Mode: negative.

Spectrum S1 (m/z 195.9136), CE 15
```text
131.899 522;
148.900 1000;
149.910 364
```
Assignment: Likely inorganic or metal-containing ion. (p = 0.80). tR 14.6 min.

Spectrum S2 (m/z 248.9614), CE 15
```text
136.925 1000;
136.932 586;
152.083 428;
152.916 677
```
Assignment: Likely inorganic or metal-containing ion. (p = 0.80). tR 14.6 min.

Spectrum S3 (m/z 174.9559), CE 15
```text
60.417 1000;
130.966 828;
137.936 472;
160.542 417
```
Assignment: Likely inorganic or metal-containing ion. This scan alone may not settle the call. (p = 0.77). tR 14.7 min.

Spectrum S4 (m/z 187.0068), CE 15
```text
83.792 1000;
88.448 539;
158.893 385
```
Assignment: Ion formula probably C7H7O4S-. This scan alone may not settle the call. Some main peaks are unassigned, so the spectrum may be mixed. tR 14.8 min.

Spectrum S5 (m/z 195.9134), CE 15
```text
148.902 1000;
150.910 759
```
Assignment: Ion formula probably C5HCl3NO-. This scan alone may not settle the call. Some main peaks are unassigned, so the spectrum may be mixed. tR 14.8 min.

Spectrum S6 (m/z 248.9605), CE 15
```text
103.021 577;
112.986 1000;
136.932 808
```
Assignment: Likely inorganic or metal-containing ion. This scan alone may not settle the call. (p = 0.78). tR 14.8 min.

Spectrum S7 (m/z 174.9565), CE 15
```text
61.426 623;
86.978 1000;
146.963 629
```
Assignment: Likely inorganic or metal-containing ion. This scan alone may not settle the call. (p = 0.78). tR 14.8 min.

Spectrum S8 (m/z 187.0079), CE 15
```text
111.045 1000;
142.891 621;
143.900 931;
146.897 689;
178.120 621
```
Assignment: Composition C7H7O4S-; not identified further. This scan alone may not settle the call. Some main peaks are unassigned, so the spectrum may be mixed. tR 14.9 min.

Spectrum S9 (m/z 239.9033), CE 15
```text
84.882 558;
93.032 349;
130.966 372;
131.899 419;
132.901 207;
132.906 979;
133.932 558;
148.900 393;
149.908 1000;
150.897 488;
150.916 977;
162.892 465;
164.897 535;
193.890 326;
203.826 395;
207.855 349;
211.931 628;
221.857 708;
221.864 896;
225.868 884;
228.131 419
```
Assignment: Likely inorganic or metal-containing ion. This scan alone may not settle the call. (p = 0.78). tR 15.0 min.

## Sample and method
Instrument: Waters SYNAPT G2-S
